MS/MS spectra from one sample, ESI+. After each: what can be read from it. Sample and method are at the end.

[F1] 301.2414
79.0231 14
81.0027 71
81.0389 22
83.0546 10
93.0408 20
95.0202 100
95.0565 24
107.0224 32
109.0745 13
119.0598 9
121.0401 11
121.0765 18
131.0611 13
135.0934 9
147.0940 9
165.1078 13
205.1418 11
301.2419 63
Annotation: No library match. No confident formula. Elutes at 6.9 min.

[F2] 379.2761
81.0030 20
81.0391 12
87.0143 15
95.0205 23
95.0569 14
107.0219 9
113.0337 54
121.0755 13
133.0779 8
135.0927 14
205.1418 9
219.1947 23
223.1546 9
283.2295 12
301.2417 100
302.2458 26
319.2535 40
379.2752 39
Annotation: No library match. No confident formula. Precursor loses C2H4O2 to 319.2535. By mass alone: 121.0755 C7H9N2+, 113.0337 C4H5N2O2+. Elutes at 6.9 min.

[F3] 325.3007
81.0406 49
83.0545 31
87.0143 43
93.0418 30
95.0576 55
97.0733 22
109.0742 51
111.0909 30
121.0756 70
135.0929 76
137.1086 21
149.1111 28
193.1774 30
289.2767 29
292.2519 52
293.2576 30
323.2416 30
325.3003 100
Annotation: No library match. No confident formula. Precursor loses 2 H2O to 289.2767. By mass alone: 121.0756 C7H9N2+, 111.0909 C6H11N2+. Elutes at 6.9 min.

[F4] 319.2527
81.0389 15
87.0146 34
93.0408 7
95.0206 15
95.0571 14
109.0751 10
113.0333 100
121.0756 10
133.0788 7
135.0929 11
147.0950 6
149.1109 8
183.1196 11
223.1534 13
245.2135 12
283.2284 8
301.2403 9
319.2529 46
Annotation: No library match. No confident formula. Elutes at 7.0 min.

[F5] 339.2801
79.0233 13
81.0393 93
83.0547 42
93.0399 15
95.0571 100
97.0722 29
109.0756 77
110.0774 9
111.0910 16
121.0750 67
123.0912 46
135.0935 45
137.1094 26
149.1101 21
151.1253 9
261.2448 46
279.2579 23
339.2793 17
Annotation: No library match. No confident formula. Precursor loses C2H4O2 to 279.2579. By mass alone: 123.0912 C7H11N2+, 111.0910 C6H11N2+, 109.0756 C6H9N2+. Elutes at 7.0 min.

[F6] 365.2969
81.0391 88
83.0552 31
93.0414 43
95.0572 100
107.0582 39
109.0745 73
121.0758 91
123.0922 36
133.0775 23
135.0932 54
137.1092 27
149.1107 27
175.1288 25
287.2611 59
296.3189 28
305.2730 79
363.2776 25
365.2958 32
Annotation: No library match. No confident formula. Precursor loses C2H4O2 to 305.2730. By mass alone: 123.0922 C7H11N2+, 121.0758 C7H9N2+. Elutes at 7.1 min.

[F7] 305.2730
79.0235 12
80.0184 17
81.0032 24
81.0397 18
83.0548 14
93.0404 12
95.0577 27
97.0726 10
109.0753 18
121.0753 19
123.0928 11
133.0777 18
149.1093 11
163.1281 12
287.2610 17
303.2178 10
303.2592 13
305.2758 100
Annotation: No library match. No confident formula. Precursor loses H2O to 287.2610. Elutes at 7.1 min.

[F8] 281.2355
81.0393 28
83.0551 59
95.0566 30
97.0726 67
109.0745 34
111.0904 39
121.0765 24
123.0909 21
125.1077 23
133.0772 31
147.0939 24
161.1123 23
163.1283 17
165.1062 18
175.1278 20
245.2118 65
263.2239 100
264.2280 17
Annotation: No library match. No confident formula. Precursor loses H2O to 263.2239. By mass alone: 125.1077 C7H13N2+. Elutes at 7.1 min.

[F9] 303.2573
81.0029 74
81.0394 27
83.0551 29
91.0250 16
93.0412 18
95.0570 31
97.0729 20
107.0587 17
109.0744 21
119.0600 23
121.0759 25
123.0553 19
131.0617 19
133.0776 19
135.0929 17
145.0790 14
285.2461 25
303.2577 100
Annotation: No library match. No confident formula. Precursor loses H2O to 285.2461. Elutes at 7.1 min.

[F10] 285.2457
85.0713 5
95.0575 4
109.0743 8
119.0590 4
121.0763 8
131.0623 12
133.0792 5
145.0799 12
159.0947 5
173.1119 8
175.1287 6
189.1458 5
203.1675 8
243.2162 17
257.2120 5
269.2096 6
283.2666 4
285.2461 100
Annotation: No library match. No confident formula. Precursor loses C2H4 to 257.2120. Elutes at 7.1 min.

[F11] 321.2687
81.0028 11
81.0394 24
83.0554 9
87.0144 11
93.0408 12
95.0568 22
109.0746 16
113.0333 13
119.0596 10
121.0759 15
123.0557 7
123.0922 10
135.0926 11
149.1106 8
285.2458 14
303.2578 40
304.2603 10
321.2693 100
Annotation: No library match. No confident formula. Precursor loses H2O to 303.2578, 2 H2O to 285.2458. By mass alone: 121.0759 C7H9N2+, 119.0596 C7H7N2+. Elutes at 7.2 min.

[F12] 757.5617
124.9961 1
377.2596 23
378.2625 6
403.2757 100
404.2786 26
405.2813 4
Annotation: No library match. Candidate ion formulas, none certain: C41H77N2O10+ (92% of fragment height). Elutes at 7.2 min.

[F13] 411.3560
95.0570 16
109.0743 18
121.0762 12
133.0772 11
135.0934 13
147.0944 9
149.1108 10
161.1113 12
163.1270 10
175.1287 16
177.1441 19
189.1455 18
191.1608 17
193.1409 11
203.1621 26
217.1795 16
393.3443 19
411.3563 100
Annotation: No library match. No confident formula. Precursor loses H2O to 393.3443. By mass alone: 121.0762 C7H9N2+. Elutes at 7.2 min.

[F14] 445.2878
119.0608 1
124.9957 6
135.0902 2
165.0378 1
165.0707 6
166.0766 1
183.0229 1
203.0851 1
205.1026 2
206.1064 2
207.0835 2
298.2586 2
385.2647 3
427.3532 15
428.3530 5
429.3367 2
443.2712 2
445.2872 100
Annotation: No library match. No confident formula. Precursor loses C2H4O2 to 385.2647. By mass alone: 165.0707 C13H9+, 119.0608 C7H7N2+. Elutes at 7.3 min.

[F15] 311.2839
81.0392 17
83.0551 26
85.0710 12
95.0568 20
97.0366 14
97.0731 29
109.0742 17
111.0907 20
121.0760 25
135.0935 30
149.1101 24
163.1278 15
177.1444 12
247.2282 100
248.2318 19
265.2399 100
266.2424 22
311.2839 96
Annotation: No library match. No confident formula. Precursor loses C2H6O to 265.2399. Elutes at 7.4 min.

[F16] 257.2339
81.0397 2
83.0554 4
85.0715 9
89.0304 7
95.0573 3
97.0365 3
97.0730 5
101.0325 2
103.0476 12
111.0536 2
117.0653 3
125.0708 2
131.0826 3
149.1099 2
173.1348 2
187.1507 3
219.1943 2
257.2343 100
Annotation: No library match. No confident formula. Elutes at 7.4 min.

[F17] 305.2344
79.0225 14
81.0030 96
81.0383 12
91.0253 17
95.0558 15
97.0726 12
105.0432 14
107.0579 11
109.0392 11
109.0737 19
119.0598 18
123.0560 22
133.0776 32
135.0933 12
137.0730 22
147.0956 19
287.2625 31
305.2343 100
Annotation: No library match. No confident formula. By mass alone: 119.0598 C7H7N2+, 109.0392 C5H5N2O+. Elutes at 7.5 min.

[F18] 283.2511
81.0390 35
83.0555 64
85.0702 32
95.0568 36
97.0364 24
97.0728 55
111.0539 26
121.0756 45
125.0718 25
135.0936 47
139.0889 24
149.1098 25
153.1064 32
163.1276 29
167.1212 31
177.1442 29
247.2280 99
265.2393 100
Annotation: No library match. No confident formula. Precursor loses H2O to 265.2393, 2 H2O to 247.2280. Elutes at 7.6 min.

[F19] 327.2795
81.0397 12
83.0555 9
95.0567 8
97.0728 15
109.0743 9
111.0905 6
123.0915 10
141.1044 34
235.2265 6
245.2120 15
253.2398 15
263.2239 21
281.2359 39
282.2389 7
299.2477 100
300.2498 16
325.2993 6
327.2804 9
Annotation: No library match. No confident formula. Precursor loses C2H4 to 299.2477, C2H6O to 281.2359. By mass alone: 123.0915 C7H11N2+. Elutes at 7.6 min.

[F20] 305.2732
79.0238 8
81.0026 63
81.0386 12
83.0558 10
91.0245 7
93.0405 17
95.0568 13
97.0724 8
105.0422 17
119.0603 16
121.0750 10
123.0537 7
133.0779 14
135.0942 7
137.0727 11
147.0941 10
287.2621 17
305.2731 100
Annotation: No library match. No confident formula. Precursor loses H2O to 287.2621. Elutes at 7.6 min.

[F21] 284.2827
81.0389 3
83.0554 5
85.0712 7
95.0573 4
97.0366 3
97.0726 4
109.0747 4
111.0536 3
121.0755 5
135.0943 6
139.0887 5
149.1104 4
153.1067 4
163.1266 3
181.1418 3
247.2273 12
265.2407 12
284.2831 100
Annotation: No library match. No confident formula. Elutes at 7.6 min.

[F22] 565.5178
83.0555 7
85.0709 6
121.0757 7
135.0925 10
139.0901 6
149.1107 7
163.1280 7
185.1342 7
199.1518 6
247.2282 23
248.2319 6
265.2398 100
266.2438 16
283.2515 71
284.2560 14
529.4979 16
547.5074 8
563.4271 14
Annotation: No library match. No confident formula. By mass alone: 121.0757 C7H9N2+. Elutes at 7.6 min.

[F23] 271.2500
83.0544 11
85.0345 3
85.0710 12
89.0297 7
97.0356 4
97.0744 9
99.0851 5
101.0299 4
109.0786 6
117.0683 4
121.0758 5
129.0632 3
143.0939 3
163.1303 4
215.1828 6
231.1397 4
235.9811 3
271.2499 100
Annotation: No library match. No confident formula. Elutes at 7.6 min.

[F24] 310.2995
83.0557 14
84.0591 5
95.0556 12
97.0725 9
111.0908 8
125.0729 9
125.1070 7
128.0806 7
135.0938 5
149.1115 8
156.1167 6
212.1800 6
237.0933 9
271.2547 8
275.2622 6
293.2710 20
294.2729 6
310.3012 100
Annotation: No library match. No confident formula. Precursor loses NH3 to 293.2710. Elutes at 7.7 min.

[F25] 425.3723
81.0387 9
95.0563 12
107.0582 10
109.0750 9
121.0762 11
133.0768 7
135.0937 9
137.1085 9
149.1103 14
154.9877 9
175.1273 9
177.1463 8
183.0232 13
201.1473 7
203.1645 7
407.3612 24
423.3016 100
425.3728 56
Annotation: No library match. No confident formula. Precursor loses H2O to 407.3612. By mass alone: 121.0762 C7H9N2+. Elutes at 7.8 min.

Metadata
Species: Homo sapiens
Acquired on: maXis
Sample: material: feces on swab; treatment: storage in 95% ethanol
Study: 20200205 FecalKit LCMS Evaluation
